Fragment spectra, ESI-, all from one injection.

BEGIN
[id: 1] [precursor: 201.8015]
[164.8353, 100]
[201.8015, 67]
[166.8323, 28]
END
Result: Reads as inorganic or metal-containing ion. A better scan would help confirm this. Confidence 0.78. RT = 1.0 min Collision energy 35.

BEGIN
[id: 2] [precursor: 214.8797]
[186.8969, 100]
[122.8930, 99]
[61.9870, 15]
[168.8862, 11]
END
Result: Reads as inorganic or metal-containing ion. Confidence 0.80. RT = 1.6 min Collision energy 35.

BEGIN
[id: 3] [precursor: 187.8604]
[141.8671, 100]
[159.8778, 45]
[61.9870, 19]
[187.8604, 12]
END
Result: Reads as inorganic or metal-containing ion. Confidence 0.80. RT = 1.7 min Collision energy 35.

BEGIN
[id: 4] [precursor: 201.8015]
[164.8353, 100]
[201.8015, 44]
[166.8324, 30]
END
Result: Reads as inorganic or metal-containing ion. Confidence 0.80. RT = 1.7 min Collision energy 35.

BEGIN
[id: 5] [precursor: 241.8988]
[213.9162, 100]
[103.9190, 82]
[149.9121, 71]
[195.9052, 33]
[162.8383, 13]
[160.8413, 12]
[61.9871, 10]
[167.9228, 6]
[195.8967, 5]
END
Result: Reads as inorganic or metal-containing ion. Confidence 0.80. RT = 1.7 min Collision energy 35.

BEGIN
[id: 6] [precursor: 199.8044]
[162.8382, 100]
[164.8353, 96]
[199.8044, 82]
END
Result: Reads as inorganic or metal-containing ion. A better scan would help confirm this. Confidence 0.77. RT = 1.8 min Collision energy 35.

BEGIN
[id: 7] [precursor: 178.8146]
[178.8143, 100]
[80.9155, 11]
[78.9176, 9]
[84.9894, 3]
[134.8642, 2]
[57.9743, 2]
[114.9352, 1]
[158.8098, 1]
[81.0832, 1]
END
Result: Reads as inorganic or metal-containing ion. Confidence 0.80. RT = 2.3 min Collision energy 35.

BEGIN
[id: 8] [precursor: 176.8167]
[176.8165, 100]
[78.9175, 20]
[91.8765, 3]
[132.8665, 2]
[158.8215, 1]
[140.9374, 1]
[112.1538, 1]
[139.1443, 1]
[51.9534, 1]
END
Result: Reads as inorganic or metal-containing ion. Confidence 0.65. RT = 2.3 min Collision energy 35.

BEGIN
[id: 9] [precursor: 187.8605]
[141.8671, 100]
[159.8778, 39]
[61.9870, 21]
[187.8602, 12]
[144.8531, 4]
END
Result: Reads as inorganic or metal-containing ion. Confidence 0.80. RT = 2.4 min Collision energy 35.

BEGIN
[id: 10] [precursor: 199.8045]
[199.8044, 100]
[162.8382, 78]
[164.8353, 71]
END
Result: Reads as inorganic or metal-containing ion. A better scan would help confirm this. Confidence 0.78. RT = 2.6 min Collision energy 35.

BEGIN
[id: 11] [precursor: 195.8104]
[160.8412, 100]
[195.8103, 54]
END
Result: Reads as inorganic or metal-containing ion. Confidence 0.80. RT = 2.6 min Collision energy 35.

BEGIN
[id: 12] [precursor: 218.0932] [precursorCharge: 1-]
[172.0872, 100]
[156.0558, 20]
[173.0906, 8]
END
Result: Tentative formulas, best first: C11H12N3O2- (score 0.75, explains 50%). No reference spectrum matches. RT = 3.0 min Collision energy 35.

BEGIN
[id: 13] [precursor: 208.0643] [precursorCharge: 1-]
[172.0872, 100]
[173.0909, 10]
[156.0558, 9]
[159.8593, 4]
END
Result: Tentative formulas, best first: C10H11ClN3- (score 0.12, explains 30%). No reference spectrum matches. RT = 3.5 min Collision energy 35.

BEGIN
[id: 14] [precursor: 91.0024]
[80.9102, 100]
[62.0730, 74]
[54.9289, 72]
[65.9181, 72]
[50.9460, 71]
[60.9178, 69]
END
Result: Reads as inorganic or metal-containing ion. Confidence 0.65. RT = 4.1 min Collision energy 35.

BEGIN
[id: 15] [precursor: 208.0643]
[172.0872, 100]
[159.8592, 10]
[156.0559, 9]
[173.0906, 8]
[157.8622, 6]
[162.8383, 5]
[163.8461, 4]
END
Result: Mass differences fit HCl to 172.0872. Tentative formulas, best first: C10H11ClN3- (score 0.65, explains 39%). If right, neutral C10H12ClN3, [M-H]-. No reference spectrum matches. RT = 4.2 min Collision energy 35.

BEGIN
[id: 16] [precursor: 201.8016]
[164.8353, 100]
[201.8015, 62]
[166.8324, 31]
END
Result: Reads as inorganic or metal-containing ion. Confidence 0.80. RT = 4.2 min Collision energy 35.

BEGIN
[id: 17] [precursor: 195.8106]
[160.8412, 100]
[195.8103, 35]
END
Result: Reads as inorganic or metal-containing ion. Confidence 0.80. RT = 4.3 min Collision energy 35.

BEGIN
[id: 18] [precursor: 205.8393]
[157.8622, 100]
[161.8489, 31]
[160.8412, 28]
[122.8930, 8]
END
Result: Reads as inorganic or metal-containing ion. Confidence 0.80. RT = 4.3 min Collision energy 35.

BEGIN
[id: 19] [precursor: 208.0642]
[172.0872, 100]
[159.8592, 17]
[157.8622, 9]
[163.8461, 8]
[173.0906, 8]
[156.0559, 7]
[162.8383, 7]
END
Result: Mass differences fit HCl to 172.0872. Tentative formulas, best first: C10H11ClN3- (score 0.32, explains 34%). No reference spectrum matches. RT = 4.6 min Collision energy 35.

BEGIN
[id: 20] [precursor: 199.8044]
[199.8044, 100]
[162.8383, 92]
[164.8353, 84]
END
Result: Reads as inorganic or metal-containing ion. A better scan would help confirm this. Confidence 0.78. RT = 4.9 min Collision energy 35.

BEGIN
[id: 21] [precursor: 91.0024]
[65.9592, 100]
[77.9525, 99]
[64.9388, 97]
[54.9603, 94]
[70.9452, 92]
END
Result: Reads as inorganic or metal-containing ion. Confidence 0.65. RT = 8.9 min Collision energy 35.

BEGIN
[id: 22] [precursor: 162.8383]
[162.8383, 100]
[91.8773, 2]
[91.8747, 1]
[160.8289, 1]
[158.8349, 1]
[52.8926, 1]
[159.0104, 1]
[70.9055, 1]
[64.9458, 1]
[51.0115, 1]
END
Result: Reads as inorganic or metal-containing ion. Confidence 0.65. RT = 11.8 min Collision energy 35.

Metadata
Instrument: Thermo Q Exactive Orbitrap
Study design: Retinal metabolite changes in transgenic Xenopus laevis after optic nerve crush injury, compared with sham surgery and uninjured contralateral controls. Retinas were sampled 12 and 27 days after injury, with pooled retinas per sample.
Run type: pooled QC
Sample metadata: chromatography: HILIC; Thermo Accucore Amide HILIC (150 x 2.1mm, 2.6um); material: Eye tissue
Title: Metabolomic analysis of Axon Regeneration in Xenopus laevis Retina
